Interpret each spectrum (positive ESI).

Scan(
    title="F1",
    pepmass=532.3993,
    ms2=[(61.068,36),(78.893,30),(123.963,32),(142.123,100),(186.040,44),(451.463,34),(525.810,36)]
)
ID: Best ion formula, uncertain: C32H54NO5+. Some main peaks are unassigned, so the spectrum may be mixed. Eluted at 27.8 min. CE 21.

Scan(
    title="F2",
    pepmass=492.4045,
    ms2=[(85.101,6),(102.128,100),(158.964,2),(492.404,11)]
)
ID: [M+H]+ of C30H53NO4; a weak lead is CCCCCCNC(=O)CCC(C)C1CCC2C3C(O)CC4CC(O)CCC4(C)C3CC(O)C12C or something close to it. Eluted at 27.8 min. CE 21.
Annotated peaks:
492.404: C30H54NO4+ precursor
102.128: C6H16N+
85.101: C6H13+
Structure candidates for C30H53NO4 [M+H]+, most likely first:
CCCCCCNC(=O)CCC(C)C1CCC2C3C(O)CC4CC(O)CCC4(C)C3CC(O)C12C, p=0.24
CCCCCCNC(=O)CCC(C)C1CCC2C3C(O)C(O)C4CC(O)CCC4(C)C3CCC12C (in silico), p=0.04
none of these, p=0.72

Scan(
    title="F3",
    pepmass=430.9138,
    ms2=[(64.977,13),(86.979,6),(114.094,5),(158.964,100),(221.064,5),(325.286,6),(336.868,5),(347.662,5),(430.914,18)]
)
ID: Likely inorganic or metal-containing ion. The spectrum may be mixed. Eluted at 27.8 min. CE 21.

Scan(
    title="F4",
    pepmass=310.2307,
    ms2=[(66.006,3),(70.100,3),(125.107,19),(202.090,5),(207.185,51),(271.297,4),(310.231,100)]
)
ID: [M+H]+ of C17H31N3S; best candidate, uncertain: N,N'-dicyclohexylthiomorpholine-4-carboximidamide, C1CCC(N=C(NC2CCCCC2)N2CCSCC2)CC1. A better scan would help confirm this. Eluted at 27.8 min. CE 21.
Annotated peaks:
310.231: C17H32N3S+ precursor
207.185: C13H23N2+
125.107: C7H13N2+
Structure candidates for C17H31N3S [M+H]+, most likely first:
N,N'-dicyclohexylthiomorpholine-4-carboximidamide, C1CCC(N=C(NC2CCCCC2)N2CCSCC2)CC1, p=0.52
none of these, p=0.48

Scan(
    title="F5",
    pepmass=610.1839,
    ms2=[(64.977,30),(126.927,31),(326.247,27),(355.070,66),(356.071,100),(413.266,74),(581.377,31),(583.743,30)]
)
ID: Likely siloxane background ion. A better scan would help confirm this. Eluted at 27.8 min. CE 21.

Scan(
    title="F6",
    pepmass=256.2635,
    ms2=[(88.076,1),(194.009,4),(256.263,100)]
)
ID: Ion formula C16H34NO+; adduct and structure open. A better scan would help confirm this. Eluted at 27.8 min. CE 21.

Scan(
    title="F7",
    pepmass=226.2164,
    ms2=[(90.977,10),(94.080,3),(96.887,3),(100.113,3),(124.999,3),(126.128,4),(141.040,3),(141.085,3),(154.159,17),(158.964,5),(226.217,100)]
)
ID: Best ion formula, uncertain: C14H28NO+. A better scan would help confirm this. Eluted at 27.8 min. CE 21.

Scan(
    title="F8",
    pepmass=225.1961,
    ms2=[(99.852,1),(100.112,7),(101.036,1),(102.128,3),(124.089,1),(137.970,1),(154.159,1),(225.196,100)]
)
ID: Best ion formula, uncertain: C13H25N2O+. Eluted at 27.8 min. CE 21.
Annotated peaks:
225.196: C13H25N2O+ precursor
154.159: C10H20N+
102.128: C6H16N+
100.112: C6H14N+

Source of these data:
Sample origin: Homo sapiens; human cytomegalovirus
Instrument: Thermo Orbitrap Exploris 240
Strain: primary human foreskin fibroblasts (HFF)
Treatment: HCMV infection with vehicle (water)
Method: positive mode, reversed phase C18
Material: cultured primary fibroblast cells
Time: 72 hours post infection
Run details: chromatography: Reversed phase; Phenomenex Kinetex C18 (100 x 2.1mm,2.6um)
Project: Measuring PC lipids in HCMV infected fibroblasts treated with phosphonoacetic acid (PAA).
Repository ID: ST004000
